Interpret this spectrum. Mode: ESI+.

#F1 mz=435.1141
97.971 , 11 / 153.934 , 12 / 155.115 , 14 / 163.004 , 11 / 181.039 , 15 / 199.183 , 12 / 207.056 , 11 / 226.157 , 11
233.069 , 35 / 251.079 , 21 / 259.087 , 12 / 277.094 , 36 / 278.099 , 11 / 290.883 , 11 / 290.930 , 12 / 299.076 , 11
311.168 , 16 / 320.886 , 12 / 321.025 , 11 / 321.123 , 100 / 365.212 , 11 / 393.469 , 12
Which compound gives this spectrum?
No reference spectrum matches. Candidate ion formulas, none certain: C19H23N4O4S2+, score 0.09. RT = 1.2 min

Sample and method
Sample origin: Homo sapiens
Acquired on: maXis
Preparation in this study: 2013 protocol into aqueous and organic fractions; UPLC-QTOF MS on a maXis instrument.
Method: aqueous extract, maXis
Material: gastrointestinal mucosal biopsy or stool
Dataset: Human dataset
